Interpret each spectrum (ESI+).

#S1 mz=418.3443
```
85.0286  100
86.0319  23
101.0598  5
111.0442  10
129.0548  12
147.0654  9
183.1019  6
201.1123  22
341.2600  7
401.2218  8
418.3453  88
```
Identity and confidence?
Low-mass fragments fit 147.0654 C6H11O4+, 129.0548 C6H9O3+, 111.0442 C6H7O2+, 101.0598 C5H9O2+, 85.0286 C4H5O2+. RT 532 s.

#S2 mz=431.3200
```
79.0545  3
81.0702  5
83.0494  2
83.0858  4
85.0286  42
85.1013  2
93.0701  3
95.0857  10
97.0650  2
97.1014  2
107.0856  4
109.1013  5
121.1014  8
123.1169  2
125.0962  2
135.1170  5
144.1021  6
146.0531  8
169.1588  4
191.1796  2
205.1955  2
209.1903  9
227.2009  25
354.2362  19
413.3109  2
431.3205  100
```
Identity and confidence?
Low-mass fragments fit 169.1588 C11H21O+, 144.1021 C7H14NO2+, 135.1170 C10H15+, 123.1169 C9H15+, 121.1014 C9H13+, 109.1013 C8H13+, 107.0856 C8H11+, 97.1014 C7H13+, 97.0650 C6H9O+, 95.0857 C7H11+, 93.0701 C7H9+, 85.1013 C6H13+, 85.0286 C4H5O2+, 83.0858 C6H11+, 83.0494 C5H7O+, 81.0702 C6H9+, 79.0545 C6H7+. RT 528 s.

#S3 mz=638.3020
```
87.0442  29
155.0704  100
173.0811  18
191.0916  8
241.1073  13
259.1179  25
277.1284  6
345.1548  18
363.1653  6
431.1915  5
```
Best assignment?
[M+NH4]+ of C28H44O15, probably CC(O)CC(=O)OC(C)CC(=O)OC(C)CC(=O)OC(C)CC(=O)OC(C)CC(=O)OC(C)CC(=O)OC(C)CC(=O)O. Likely class: Carboxylic acids and derivatives. Estimated probability 0.75. RT 536 s.
Annotated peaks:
87.0442 C4H7O2+
155.0704 C8H11O3+
173.0811 C8H13O4+
191.0916 C8H15O5+
241.1073 C12H17O5+
259.1179 C12H19O6+
277.1284 C12H21O7+
345.1548 C16H25O8+
363.1653 C16H27O9+
431.1915 C20H31O10+
Candidates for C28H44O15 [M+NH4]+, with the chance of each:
CC(O)CC(=O)OC(C)CC(=O)OC(C)CC(=O)OC(C)CC(=O)OC(C)CC(=O)OC(C)CC(=O)OC(C)CC(=O)O: 0.75
other: 0.25

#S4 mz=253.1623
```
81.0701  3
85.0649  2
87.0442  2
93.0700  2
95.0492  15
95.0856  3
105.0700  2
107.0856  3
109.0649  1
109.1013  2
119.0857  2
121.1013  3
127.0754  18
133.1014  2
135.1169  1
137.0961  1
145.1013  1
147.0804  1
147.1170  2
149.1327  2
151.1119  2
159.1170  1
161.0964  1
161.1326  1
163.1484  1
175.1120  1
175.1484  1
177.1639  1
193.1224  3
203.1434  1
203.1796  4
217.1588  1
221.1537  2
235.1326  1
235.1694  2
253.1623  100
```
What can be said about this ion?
Low-mass fragments fit 163.1484 C12H19+, 161.1326 C12H17+, 151.1119 C10H15O+, 149.1327 C11H17+, 147.1170 C11H15+, 137.0961 C9H13O+, 135.1169 C10H15+, 133.1014 C10H13+, 121.1013 C9H13+, 119.0857 C9H11+, 109.1013 C8H13+, 109.0649 C7H9O+, 107.0856 C8H11+, 105.0700 C8H9+, 95.0856 C7H11+, 95.0492 C6H7O+, 93.0700 C7H9+, 85.0649 C5H9O+, 81.0701 C6H9+. RT 540 s.

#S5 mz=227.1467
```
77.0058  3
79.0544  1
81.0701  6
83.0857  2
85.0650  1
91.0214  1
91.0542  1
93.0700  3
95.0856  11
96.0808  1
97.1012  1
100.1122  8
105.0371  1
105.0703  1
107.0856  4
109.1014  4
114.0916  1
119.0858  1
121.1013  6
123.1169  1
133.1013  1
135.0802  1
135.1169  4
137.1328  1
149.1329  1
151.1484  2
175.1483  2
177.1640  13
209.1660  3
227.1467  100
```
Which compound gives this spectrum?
Ion C13H23OS+, likely [M+H]+ of C13H22OS; structure open. Estimated probability 0.88. RT 528 s.
Annotated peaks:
77.0058 C2H5OS+
79.0544 C6H7+
81.0701 C6H9+
83.0857 C6H11+
85.0650 C5H9O+
91.0214 C3H7OS+
91.0542 C7H7+
93.0700 C7H9+
95.0856 C7H11+
97.1012 C7H13+
105.0371 C4H9OS+
105.0703 C8H9+
107.0856 C8H11+
109.1014 C8H13+
119.0858 C9H11+
121.1013 C9H13+
123.1169 C9H15+
133.1013 C10H13+ loss of C3H10OS
135.0802 C9H11O+ loss of C4H12S
135.1169 C10H15+ loss of C3H8OS
137.1328 C10H17+ loss of C3H6OS
149.1329 C11H17+ loss of C2H6OS
151.1484 C11H19+ loss of C2H4OS
175.1483 C13H19+ loss of H4OS
177.1640 C13H21+ loss of H2OS
227.1467 C13H23OS+ (precursor)

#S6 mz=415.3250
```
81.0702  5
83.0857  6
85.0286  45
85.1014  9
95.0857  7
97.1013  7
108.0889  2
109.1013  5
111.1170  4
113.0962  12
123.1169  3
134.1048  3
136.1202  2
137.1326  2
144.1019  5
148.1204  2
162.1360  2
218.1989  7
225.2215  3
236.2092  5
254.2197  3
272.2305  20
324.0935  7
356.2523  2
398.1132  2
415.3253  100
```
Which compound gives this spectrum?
Low-mass fragments fit 144.1019 C7H14NO2+, 123.1169 C9H15+, 113.0962 C7H13O+, 111.1170 C8H15+, 109.1013 C8H13+, 97.1013 C7H13+, 95.0857 C7H11+, 85.1014 C6H13+, 85.0286 C4H5O2+, 83.0857 C6H11+, 81.0702 C6H9+. RT 542 s.

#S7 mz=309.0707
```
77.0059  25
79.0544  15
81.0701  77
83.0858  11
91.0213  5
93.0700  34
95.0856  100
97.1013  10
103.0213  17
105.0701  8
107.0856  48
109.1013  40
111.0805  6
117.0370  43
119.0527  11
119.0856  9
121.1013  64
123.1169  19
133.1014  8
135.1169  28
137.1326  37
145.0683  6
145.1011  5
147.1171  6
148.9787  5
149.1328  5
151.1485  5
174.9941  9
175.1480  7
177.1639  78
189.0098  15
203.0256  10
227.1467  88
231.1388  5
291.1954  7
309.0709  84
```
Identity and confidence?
Low-mass fragments fit 111.0805 C7H11O+, 107.0856 C8H11+, 105.0701 C8H9+, 97.1013 C7H13+, 95.0856 C7H11+, 93.0700 C7H9+, 83.0858 C6H11+, 81.0701 C6H9+, 79.0544 C6H7+. RT 550 s.

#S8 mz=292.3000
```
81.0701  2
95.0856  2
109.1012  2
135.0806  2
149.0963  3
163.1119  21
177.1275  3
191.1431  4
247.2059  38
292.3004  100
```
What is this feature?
Low-mass fragments fit 95.0856 C7H11+. RT 540 s.

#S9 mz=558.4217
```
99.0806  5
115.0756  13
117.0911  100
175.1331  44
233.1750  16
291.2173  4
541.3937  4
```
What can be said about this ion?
Tentatively PPG (9), CC(O)COC(C)COC(C)COC(C)COC(C)COC(C)COC(C)COC(C)COC(C)CO (C27H56O10, [M+NH4]+). Likely class: Organooxygen compounds. Estimated probability 0.67. RT 514 s.
Annotated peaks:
99.0806 C6H11O+
115.0756 C6H11O2+
117.0911 C6H13O2+
175.1331 C9H19O3+
233.1750 C12H25O4+
291.2173 C15H31O5+
541.3937 C27H57O10+ loss of NH3
Candidates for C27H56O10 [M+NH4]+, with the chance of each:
PPG (9), CC(O)COC(C)COC(C)COC(C)COC(C)COC(C)COC(C)COC(C)COC(C)CO: 0.67
other: 0.33

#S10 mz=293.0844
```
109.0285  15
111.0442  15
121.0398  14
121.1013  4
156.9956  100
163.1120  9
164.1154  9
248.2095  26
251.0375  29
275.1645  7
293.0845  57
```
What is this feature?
Tentatively 4-((4-Isopropoxyphenyl)sulfonyl)phenol, CC(C)Oc1ccc(S(=O)(=O)c2ccc(O)cc2)cc1 (C15H16O4S, [M+H]+). Likely class: Benzene and substituted derivatives. Estimated probability 0.53. RT 539 s.
Annotated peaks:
109.0285 C6H5O2+
111.0442 C6H7O2+
121.1013 C9H13+
156.9956 C6H5O3S+
163.1120 C11H15O+
251.0375 C12H11O4S+ loss of C3H6
293.0845 C15H17O4S+ (precursor)
Candidates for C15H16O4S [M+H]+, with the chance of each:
4-((4-Isopropoxyphenyl)sulfonyl)phenol, CC(C)Oc1ccc(S(=O)(=O)c2ccc(O)cc2)cc1: 0.53
other: 0.47

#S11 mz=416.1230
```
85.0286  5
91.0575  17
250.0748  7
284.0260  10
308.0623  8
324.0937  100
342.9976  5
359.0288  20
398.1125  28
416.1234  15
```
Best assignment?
Ranked ion formulas (unconfirmed): C14H26NO11S+ (score 0.09, explains 73%). Losses from the precursor: H2O to 398.1125. Low-mass fragments fit 85.0286 C4H5O2+. RT 542 s.

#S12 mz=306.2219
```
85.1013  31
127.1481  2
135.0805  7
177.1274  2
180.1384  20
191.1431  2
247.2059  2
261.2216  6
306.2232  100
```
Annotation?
Low-mass fragments fit 127.1481 C9H19+, 85.1013 C6H13+. RT 549 s.

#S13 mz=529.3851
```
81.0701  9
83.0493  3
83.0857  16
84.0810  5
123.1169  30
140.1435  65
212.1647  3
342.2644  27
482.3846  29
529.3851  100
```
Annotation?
Ion C28H53N2O7+, likely [M+H]+ of C28H52N2O7; structure open. Estimated probability 0.87. RT 509 s.
Annotated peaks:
81.0701 C6H9+
83.0493 C5H7O+
83.0857 C6H11+
84.0810 C5H10N+
123.1169 C9H15+
140.1435 C9H18N+
212.1647 C12H22NO2+
342.2644 C19H36NO4+
529.3851 C28H53N2O7+ (precursor)

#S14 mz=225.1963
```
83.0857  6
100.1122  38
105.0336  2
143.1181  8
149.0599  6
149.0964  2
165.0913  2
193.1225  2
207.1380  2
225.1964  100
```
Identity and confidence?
[M+H]+ of C13H24N2O, probably Dicyclohexylurea, O=C(NC1CCCCC1)NC1CCCCC1. Likely class: Organic carbonic acids and derivatives. Estimated probability 0.71. RT 516 s.
Annotated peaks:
83.0857 C6H11+ from *C1CCCCC1
100.1122 C6H14N+ from *NC1CCCCC1
105.0336 C7H5O+
143.1181 C7H15N2O+ from *NC(=O)NC1CCCCC1
225.1964 C13H25N2O+ (precursor)
Candidates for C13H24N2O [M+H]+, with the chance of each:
Dicyclohexylurea, O=C(NC1CCCCC1)NC1CCCCC1: 0.71
other: 0.29

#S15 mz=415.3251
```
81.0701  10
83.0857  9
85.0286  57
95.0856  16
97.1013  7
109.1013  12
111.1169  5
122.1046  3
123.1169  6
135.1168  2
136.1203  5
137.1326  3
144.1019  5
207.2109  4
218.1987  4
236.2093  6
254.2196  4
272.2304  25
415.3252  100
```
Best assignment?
Low-mass fragments fit 144.1019 C7H14NO2+, 137.1326 C10H17+, 123.1169 C9H15+, 111.1169 C8H15+, 109.1013 C8H13+, 97.1013 C7H13+, 95.0856 C7H11+, 85.0286 C4H5O2+, 83.0857 C6H11+, 81.0701 C6H9+. RT 518 s.

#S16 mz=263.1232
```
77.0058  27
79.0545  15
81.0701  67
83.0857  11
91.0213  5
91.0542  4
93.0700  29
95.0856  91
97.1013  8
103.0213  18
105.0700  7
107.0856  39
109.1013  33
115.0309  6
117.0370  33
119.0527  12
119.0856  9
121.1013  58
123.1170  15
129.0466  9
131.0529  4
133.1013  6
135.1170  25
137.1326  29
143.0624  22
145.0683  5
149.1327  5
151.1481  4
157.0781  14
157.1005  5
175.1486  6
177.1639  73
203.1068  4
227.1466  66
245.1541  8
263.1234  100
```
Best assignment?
Ion formula probably C13H24ClOS+. Estimated probability 0.53. RT 533 s.
Annotated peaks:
77.0058 C2H5OS+
79.0545 C6H7+
81.0701 C6H9+
83.0857 C6H11+
91.0213 C3H7OS+
91.0542 C7H7+
93.0700 C7H9+
95.0856 C7H11+
97.1013 C7H13+
103.0213 C4H7OS+
105.0700 C8H9+
107.0856 C8H11+
109.1013 C8H13+
115.0309 C6H8Cl+
117.0370 C5H9OS+
119.0527 C5H11OS+
119.0856 C9H11+
121.1013 C9H13+
123.1170 C9H15+
129.0466 C7H10Cl+
131.0529 C6H11OS+
133.1013 C10H13+
135.1170 C10H15+
137.1326 C10H17+
143.0624 C8H12Cl+
149.1327 C11H17+
151.1481 C11H19+
157.0781 C9H14Cl+
175.1486 C13H19+ loss of H5ClOS
177.1639 C13H21+ loss of H3ClOS
227.1466 C13H23OS+ loss of HCl
263.1234 C13H24ClOS+ (precursor)

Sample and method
Source given for the study: environmental samples
Mass spectrometer: Q Exactive
Study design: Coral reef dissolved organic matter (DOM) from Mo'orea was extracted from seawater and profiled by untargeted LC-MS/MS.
Setting: coral reef, Mo'orea
Method: Q Exactive LC-MS/MS, PPL extract
Material: seawater DOM (PPL extract)
Project: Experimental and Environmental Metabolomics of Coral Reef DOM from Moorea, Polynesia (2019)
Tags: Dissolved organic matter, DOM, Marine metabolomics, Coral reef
